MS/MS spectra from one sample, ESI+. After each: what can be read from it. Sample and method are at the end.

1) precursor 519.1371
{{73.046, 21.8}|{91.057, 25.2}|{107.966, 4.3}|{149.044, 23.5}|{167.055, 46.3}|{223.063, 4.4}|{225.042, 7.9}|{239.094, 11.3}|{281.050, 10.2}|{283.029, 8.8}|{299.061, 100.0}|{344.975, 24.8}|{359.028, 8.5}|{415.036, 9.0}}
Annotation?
Low-mass fragments fit 167.055 C6H7N4O2+, 149.044 C6H5N4O+. Eluted at 10.7 min.

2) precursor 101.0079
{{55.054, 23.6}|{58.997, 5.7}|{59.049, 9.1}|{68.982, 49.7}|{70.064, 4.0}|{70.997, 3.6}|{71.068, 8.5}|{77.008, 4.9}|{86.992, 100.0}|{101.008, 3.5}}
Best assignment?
Reads as magnesium adduct ion (MgC2H5O3+). Eluted at 10.7 min.

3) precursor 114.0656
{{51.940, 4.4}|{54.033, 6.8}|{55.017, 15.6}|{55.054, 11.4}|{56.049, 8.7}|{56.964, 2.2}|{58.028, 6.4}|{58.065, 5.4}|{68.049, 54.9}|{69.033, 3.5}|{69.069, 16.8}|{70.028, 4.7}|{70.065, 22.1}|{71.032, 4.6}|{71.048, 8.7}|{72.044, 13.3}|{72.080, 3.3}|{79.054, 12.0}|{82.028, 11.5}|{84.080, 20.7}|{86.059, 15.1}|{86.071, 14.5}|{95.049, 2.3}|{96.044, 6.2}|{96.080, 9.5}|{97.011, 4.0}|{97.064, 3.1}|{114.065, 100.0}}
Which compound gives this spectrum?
C4H8N3O+; most likely C4H7N3O as [M+H]+. No structure assigned. Eluted at 10.7 min.

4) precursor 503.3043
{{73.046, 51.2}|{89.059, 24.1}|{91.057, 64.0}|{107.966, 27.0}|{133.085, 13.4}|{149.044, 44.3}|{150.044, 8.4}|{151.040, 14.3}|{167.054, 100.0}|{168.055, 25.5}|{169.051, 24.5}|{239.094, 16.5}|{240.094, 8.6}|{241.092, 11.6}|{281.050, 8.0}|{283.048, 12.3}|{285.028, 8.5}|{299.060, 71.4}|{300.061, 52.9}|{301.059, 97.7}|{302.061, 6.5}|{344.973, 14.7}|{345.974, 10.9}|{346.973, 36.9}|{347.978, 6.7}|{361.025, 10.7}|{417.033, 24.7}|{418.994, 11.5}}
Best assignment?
Ion formula C22H47O12+; adduct and structure open. A better scan would help confirm this. Some main peaks are unassigned, so the spectrum may be mixed. Eluted at 10.7 min.

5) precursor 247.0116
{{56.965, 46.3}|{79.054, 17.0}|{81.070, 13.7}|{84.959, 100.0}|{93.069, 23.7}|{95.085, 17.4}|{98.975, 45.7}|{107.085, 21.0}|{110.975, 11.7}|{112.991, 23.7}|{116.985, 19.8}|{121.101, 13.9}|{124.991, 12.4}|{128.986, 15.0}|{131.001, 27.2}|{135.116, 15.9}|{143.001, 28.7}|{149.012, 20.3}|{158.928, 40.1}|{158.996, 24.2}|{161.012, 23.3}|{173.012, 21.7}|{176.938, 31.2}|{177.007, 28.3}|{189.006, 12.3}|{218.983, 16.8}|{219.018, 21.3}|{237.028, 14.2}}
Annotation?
Reads as calcium adduct ion (CaC7H11O7+). Eluted at 10.7 min.

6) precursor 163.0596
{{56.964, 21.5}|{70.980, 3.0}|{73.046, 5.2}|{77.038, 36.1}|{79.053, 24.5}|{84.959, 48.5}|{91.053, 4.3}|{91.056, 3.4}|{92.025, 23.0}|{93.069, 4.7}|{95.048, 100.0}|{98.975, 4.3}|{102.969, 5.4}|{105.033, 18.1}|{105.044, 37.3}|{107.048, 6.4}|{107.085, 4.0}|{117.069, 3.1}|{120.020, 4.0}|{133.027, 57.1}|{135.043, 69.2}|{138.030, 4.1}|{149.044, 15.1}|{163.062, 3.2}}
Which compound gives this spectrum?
Best ion formula, uncertain: C6H11O5+. Eluted at 10.7 min.

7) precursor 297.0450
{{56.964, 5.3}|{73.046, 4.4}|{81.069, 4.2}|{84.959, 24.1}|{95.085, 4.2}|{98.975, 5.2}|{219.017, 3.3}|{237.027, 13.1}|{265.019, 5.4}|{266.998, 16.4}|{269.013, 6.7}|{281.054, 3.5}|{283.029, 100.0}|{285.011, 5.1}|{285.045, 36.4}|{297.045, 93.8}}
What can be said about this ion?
Ranked ion formulas (unconfirmed): C10H9N4O7+ (score 0.18, explains 48%). Eluted at 10.7 min.

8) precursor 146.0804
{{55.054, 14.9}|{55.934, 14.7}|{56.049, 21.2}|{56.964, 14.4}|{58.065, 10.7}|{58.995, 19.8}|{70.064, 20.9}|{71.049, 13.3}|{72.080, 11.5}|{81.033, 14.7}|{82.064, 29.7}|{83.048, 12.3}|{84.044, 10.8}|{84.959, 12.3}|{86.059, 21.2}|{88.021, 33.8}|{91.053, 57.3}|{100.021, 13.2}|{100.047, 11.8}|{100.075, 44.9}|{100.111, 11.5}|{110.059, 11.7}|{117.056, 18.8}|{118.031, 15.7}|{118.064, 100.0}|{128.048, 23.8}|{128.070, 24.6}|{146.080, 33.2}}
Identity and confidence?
Best ion formula, uncertain: C6H12NO3+. Eluted at 10.7 min.

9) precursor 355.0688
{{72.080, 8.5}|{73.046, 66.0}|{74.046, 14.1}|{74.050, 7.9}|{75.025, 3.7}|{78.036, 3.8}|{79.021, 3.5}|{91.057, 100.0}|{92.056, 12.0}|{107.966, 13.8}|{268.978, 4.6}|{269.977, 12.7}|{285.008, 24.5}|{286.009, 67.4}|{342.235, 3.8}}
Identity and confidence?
Reads as metal adduct ion. A better scan would help confirm this. Eluted at 10.7 min.

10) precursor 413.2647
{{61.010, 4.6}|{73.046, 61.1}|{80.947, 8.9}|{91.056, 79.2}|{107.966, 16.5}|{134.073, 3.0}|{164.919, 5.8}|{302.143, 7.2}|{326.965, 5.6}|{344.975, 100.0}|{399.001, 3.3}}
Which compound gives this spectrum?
Ion formula C24H38NaO4+; adduct and structure open. A better scan would help confirm this. Some main peaks are unassigned, so the spectrum may be mixed. Eluted at 10.8 min.

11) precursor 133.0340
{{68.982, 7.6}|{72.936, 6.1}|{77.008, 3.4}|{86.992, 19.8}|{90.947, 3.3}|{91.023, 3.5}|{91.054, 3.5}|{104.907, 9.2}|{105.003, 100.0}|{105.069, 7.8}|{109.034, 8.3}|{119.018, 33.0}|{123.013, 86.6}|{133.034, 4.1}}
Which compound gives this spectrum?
Reads as magnesium adduct ion (MgC3H9O4+). Eluted at 10.8 min.

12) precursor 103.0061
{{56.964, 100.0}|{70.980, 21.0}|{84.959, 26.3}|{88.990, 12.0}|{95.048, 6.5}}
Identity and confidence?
Reads as inorganic or metal-containing ion. Eluted at 10.8 min.

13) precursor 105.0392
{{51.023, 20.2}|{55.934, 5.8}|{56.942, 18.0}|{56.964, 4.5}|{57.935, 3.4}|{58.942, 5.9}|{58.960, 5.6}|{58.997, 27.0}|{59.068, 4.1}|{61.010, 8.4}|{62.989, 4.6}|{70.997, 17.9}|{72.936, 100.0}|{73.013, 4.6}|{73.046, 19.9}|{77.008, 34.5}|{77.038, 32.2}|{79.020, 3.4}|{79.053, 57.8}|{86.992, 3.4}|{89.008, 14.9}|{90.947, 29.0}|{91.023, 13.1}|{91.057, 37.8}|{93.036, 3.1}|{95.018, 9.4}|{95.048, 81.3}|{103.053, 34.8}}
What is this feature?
Neutral losses: C2H4 to 77.008, C2H6O to 58.997. Eluted at 10.8 min.

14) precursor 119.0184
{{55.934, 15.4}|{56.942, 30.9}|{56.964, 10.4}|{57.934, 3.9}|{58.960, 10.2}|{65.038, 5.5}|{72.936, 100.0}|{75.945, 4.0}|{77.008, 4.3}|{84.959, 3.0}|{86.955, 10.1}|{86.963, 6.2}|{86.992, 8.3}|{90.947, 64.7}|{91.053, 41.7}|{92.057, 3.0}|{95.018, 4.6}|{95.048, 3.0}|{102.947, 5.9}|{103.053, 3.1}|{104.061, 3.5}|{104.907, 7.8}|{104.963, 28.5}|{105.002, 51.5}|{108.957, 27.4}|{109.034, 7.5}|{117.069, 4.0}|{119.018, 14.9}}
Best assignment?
Reads as inorganic or metal-containing ion. Eluted at 10.8 min.

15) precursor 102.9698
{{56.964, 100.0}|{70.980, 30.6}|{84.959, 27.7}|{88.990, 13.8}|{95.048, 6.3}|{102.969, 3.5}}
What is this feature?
Reads as calcium adduct ion (CaCH3O3+). Eluted at 10.8 min.

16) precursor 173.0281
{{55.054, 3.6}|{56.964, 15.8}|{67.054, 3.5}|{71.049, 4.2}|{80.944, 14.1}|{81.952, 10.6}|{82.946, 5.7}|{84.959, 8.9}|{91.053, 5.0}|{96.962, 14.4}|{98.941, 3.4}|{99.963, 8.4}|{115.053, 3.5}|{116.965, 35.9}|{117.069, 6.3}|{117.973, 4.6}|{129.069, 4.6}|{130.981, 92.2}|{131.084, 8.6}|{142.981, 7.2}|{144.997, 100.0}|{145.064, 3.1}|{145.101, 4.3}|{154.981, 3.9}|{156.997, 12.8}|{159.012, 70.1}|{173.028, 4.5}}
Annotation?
Reads as inorganic or metal-containing ion. A better scan would help confirm this. Eluted at 10.8 min.

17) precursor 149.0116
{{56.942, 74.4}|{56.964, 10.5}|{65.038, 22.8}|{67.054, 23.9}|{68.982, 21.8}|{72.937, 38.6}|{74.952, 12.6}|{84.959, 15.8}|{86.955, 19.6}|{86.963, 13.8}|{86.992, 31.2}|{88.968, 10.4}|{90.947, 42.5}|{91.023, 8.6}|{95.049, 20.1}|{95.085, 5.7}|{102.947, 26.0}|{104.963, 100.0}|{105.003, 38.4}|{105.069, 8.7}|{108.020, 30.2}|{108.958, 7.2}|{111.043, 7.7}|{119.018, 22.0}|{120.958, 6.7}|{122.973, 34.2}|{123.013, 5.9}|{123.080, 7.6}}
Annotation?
Reads as iron adduct ion (FeCH9N4O+). Eluted at 10.8 min.

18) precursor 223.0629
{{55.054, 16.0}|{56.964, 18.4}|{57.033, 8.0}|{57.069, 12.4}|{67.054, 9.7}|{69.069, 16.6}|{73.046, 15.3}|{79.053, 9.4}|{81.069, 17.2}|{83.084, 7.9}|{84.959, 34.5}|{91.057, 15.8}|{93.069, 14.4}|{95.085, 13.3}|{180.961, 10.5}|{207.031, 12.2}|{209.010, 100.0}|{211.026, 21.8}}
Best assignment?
Low-mass fragments fit 95.085 C7H11+, 93.069 C7H9+, 81.069 C6H9+, 79.053 C6H7+, 69.069 C5H9+, 67.054 C5H7+, 57.069 C4H9+, 57.033 C3H5O+, 55.054 C4H7+. Eluted at 10.8 min.

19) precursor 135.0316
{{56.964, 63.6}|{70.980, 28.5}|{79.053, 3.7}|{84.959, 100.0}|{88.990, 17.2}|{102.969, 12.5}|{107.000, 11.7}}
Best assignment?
Neutral losses: C2H4 to 107.000, C2H6O to 88.990. Eluted at 10.8 min.

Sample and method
Source: Homo sapiens
Acquired on: Orbitrap Fusion Lumos
This injection: method: C18 HSS T3, positive mode; material: plasma (NIST RM 8231 suite); group: suite 1 material A; extract: cold ethanol protein precipitation
Title: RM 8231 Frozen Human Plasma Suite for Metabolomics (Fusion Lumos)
